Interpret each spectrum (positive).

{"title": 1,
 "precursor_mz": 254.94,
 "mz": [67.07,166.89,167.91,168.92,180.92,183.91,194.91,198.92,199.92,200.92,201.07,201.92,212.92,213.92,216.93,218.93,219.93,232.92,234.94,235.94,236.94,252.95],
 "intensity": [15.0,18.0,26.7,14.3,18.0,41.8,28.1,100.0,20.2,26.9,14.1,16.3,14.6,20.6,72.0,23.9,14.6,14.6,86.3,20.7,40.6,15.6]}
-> Reads as inorganic or metal-containing ion. Estimated probability 0.65. tR 1.0 min.

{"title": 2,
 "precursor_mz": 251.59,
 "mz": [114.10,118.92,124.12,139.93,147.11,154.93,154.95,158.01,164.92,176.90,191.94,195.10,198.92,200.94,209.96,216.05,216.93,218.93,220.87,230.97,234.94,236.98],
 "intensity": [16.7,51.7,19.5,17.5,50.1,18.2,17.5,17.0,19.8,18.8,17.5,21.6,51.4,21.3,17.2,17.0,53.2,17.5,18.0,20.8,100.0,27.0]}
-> Reads as inorganic or metal-containing ion. Estimated probability 0.65. tR 5.6 min.

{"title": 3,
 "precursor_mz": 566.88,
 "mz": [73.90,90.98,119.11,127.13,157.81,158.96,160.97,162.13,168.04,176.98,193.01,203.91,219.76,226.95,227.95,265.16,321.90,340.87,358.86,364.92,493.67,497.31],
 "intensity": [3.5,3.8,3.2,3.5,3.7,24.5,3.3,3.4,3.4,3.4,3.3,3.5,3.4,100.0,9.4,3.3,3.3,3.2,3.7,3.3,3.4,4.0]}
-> Reads as inorganic or metal-containing ion. Estimated probability 0.65. tR 10.6 min.

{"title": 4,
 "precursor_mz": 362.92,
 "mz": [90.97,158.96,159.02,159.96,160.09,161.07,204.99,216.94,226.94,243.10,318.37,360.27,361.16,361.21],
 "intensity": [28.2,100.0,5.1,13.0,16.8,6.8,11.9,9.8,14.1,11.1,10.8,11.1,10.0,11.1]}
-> Reads as inorganic or metal-containing ion. A better scan would help confirm this. Estimated probability 0.76. tR 12.6 min.

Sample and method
Organism or sample type: Pseudomonas aeruginosa
Mass spectrometer: maXis
This injection: strain: clinical isolate; extract: crude extract; method: maXis
Title: Pseudomonas aeruginosa clinic isolates crude extraction Dataset
Repository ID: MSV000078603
